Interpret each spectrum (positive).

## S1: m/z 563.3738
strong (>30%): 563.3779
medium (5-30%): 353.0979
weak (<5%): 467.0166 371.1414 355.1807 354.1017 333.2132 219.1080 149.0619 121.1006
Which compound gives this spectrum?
Tentative composition C27H56NaO10+. This ion alone may not settle the call. Elutes at 277 s.

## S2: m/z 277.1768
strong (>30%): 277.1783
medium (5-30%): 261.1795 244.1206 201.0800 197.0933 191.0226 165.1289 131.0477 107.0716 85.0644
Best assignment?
Tentative composition C15H26NaO3+. This scan alone may not settle the call. Elutes at 278 s.

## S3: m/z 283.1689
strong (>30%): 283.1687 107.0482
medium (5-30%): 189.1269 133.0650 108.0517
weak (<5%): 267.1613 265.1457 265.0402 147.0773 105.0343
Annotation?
Ion C19H23O2+, likely [M+H]+ of C19H22O2; structure open. This scan alone may not settle the call. Confidence 0.73. Elutes at 253 s.
Peaks:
- 107.0482 C7H7O+
- 133.0650 C9H9O+
- 189.1269 C13H17O+ (C6H6O lost)
- 283.1687 precursor

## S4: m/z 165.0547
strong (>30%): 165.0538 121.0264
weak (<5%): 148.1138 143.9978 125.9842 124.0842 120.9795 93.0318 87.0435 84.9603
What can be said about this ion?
Composition C9H9O3+; not identified further. This scan alone may not settle the call. Elutes at 274 s.

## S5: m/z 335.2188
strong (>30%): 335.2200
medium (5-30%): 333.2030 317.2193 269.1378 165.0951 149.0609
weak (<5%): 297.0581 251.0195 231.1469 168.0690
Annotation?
Tentative composition C18H32NaO4+. Elutes at 285 s.

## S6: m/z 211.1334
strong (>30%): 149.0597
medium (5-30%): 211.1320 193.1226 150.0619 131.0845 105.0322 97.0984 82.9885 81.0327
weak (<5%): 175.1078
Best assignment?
Ion C12H19O3+, likely [M+H]+ of C12H18O3; structure open. This scan alone may not settle the call. Confidence 0.79. Elutes at 260 s.
Peaks:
- 81.0327 C5H5O+
- 131.0845 C10H11+ (C2H8O3 lost)
- 149.0597 C9H9O2+ (C3H10O lost)
- 193.1226 C12H17O2+ (H2O lost)
- 211.1320 precursor

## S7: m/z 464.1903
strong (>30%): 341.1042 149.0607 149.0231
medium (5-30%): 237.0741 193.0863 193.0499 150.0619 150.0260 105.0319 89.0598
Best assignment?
Tentative composition C23H30NO9+. This scan alone may not settle the call. Elutes at 267 s.

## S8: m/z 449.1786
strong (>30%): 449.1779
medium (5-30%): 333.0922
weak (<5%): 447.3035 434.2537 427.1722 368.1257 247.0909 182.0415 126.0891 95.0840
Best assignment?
Tentative composition C21H30NaO9+. This scan alone may not settle the call. Elutes at 263 s.

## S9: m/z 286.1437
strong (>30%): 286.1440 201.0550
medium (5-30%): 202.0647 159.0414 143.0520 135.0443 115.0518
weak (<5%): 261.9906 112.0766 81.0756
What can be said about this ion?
[M+H]+ of C17H19NO3; best candidate, uncertain: Piperine, O=C(C=CC=Cc1ccc2c(c1)OCO2)N1CCCCC1. Confidence 0.58. Elutes at 290 s.
Peaks:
- 135.0443 C8H7O2+
- 201.0550 C12H9O3+ (C5H11N lost)
- 202.0647 C15H8N+ (C2H12O3 lost)
- 286.1440 precursor
Chance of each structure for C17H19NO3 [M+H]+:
- Piperine, O=C(C=CC=Cc1ccc2c(c1)OCO2)N1CCCCC1: 58%
- CC1CCCN1C(=O)C=CC=Cc1ccc2c(c1)OCO2: 5%
- O=C(C=CC=CC1=CC2=CCOC2=CO1)N1CCCCC1: 3%
- none of these: 34%

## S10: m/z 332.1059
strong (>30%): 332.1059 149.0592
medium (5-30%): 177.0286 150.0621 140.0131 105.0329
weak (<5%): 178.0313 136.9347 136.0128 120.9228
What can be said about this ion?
Ion C18H19ClNO3+, likely [M+H]+ of C18H18ClNO3; structure open. This scan alone may not settle the call. Confidence 0.73. Elutes at 262 s.
Peaks:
- 105.0329 C7H5O+
- 149.0592 C9H9O2+
- 332.1059 precursor

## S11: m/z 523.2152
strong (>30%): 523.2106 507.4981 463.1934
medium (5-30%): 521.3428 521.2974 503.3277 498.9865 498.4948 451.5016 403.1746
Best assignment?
Precursor loses C2H4O2 to 463.1934. Elutes at 262 s.

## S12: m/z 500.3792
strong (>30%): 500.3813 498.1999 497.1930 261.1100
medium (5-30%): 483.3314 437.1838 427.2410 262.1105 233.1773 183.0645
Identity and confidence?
Tentative composition C24H54NO9+. This scan alone may not settle the call. Some main peaks are unassigned, so the spectrum may be mixed. Elutes at 255 s.

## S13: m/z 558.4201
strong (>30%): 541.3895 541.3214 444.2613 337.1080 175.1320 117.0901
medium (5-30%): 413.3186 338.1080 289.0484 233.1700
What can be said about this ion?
Tentative composition C27H60NO10+. This ion alone may not settle the call. Some main peaks are unassigned, so the spectrum may be mixed. Elutes at 277 s.

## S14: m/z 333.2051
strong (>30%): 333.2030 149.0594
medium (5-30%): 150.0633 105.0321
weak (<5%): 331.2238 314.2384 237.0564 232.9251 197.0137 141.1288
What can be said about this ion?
Composition C20H29O4+; not identified further. This scan alone may not settle the call. Confidence 0.96. Elutes at 286 s.
Peaks:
- 149.0594 C9H9O2+
- 333.2030 precursor

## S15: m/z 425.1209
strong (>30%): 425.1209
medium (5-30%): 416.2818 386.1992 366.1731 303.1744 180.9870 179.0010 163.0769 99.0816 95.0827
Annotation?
Tentative composition C21H22NaO8+. This scan alone may not settle the call. Elutes at 266 s.

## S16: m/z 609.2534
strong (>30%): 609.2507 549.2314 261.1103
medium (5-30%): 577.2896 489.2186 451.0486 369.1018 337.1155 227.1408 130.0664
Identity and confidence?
Tentative composition C28H42NaO13+. This scan alone may not settle the call. Elutes at 275 s.

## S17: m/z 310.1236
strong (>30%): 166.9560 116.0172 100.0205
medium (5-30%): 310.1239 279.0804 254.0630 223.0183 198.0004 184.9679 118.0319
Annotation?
Ion C12H25NO4PS+, likely [M+H]+ of C12H24NO4PS; structure open. Confidence 0.82. Elutes at 261 s.
Peaks:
- 100.0205 C4H6NS+
- 116.0172 C4H6NOS+
- 118.0319 C4H8NOS+
- 166.9560 C3H4O4PS+
- 223.0183 C7H12O4PS+ (C5H13N lost)
- 279.0804 C11H20O4PS+ (CH5N lost)
- 310.1239 precursor

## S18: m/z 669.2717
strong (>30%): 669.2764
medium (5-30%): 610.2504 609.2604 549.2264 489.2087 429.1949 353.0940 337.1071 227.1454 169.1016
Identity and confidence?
Precursor loses C6H12O6 to 489.2087. Fragments with one fitting formula: 169.1016 C13H13+. Elutes at 277 s.

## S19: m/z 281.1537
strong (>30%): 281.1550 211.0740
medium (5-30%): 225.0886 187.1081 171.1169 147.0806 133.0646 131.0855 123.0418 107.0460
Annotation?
Fragments with one fitting formula: 171.1169 C13H15+, 131.0855 C10H11+. Elutes at 266 s.

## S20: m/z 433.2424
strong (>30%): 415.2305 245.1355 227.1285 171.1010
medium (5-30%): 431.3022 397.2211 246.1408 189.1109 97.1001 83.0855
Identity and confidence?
Tentative composition C21H37O9+. Elutes at 254 s.
Peaks:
- 83.0855 C6H11+
- 97.1001 C7H13+
- 171.1010 C9H15O3+
- 189.1109 C9H17O4+
- 227.1285 C12H19O4+
- 397.2211 C21H33O7+ (2 H2O lost)
- 415.2305 C21H35O8+ (H2O lost)

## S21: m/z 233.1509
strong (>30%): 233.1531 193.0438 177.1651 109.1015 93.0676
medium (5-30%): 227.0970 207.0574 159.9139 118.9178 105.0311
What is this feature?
Tentative composition C13H22NaO2+. Elutes at 278 s.

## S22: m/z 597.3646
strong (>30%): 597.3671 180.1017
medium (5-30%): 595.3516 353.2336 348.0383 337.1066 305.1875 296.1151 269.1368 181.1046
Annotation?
Likely Stercobilinogen, CCC1C(=O)NC(Cc2[nH]c(Cc3[nH]c(CC4NC(=O)C(C)C4CC)c(C)c3CCC(=O)O)c(CCC(=O)O)c2C)C1C (C33H48N4O6, [M+H]+). Confidence 0.72. Elutes at 282 s.
Peaks:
- 180.1017 C10H14NO2+
- 269.1368 C14H21O5+
- 337.1066 C20H17O5+
- 353.2336 C21H29N4O+
- 597.3671 precursor
Chance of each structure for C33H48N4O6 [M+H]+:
- Stercobilinogen, CCC1C(=O)NC(Cc2[nH]c(Cc3[nH]c(CC4NC(=O)C(C)C4CC)c(C)c3CCC(=O)O)c(CCC(=O)O)c2C)C1C: 72%
- none of these: 28%

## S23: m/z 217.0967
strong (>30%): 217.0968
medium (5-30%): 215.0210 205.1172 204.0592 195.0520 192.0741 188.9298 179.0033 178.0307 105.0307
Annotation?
Tentative composition C12H13N2O2+. This scan alone may not settle the call. Elutes at 261 s.

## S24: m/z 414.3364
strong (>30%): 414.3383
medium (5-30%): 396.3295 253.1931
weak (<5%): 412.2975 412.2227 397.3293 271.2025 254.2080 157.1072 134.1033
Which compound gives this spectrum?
Tentative composition C27H44NO2+. Elutes at 258 s.

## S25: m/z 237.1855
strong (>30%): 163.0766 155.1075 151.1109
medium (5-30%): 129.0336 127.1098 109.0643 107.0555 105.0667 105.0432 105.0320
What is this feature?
Tentative composition C15H25O2+. Some main peaks are unassigned, so the spectrum may be mixed. Elutes at 280 s.

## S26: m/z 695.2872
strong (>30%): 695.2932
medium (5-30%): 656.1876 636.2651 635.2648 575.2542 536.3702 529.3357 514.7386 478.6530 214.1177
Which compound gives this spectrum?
Precursor loses C2H4O2 to 635.2648. Elutes at 287 s.

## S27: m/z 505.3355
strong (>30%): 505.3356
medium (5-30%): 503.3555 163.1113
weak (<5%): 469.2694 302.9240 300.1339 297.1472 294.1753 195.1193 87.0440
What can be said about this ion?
Tentative composition C24H50NaO9+. This ion alone may not settle the call. Elutes at 255 s.

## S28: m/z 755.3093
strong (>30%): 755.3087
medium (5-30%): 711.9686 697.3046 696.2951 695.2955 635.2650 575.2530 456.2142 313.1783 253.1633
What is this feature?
Tentative composition C34H52NaO17+. This scan alone may not settle the call. Confidence 0.86. Elutes at 288 s.
Peaks:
- 253.1633 C11H25O6+
- 755.3087 precursor

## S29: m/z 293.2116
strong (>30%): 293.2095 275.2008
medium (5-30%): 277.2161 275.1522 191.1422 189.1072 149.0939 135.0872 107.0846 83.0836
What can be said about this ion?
Composition C18H29O3+; not identified further. Elutes at 285 s.

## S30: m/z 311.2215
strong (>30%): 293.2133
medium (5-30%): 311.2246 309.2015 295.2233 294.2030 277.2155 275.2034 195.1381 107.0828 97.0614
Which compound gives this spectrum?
Tentative composition C18H31O4+. Elutes at 256 s.

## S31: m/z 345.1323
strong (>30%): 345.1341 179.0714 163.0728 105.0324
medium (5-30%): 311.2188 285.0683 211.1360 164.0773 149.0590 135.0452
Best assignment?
Tentative composition C19H21O6+. This scan alone may not settle the call. Elutes at 260 s.

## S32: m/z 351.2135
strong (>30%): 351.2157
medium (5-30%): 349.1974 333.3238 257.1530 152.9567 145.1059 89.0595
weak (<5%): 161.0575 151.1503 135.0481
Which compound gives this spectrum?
Tentative composition C18H32NaO5+. This ion alone may not settle the call. Elutes at 256 s.

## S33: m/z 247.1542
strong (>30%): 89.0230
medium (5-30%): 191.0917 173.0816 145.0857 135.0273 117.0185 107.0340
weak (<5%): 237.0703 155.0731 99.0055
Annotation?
Tentative composition C12H23O5+. This scan alone may not settle the call. Confidence 0.69. Elutes at 284 s.
Peaks:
- 89.0230 C3H5O3+
- 107.0340 C3H7O4+
- 117.0185 C4H5O4+
- 145.0857 C7H13O3+
- 191.0917 C8H15O5+ (C4H8 lost)
Chance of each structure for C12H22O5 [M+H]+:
- butyl 2-(2-butoxy-2-oxoethoxy)acetate, CCCCOC(=O)COCC(=O)OCCCC: 21%
- dibutyl (s)-malate, CCCCOC(=O)CC(O)C(=O)OCCCC: 6%
- none of these: 73%

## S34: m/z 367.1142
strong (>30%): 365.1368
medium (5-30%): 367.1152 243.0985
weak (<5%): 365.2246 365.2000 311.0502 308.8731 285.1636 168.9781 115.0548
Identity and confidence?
Tentative composition C19H20NaO6+. This scan alone may not settle the call. Some main peaks are unassigned, so the spectrum may be mixed. Elutes at 260 s.

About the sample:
Species: Homo sapiens
Acquired on: maXis
Material: feces
Data set: Danone fermentation study
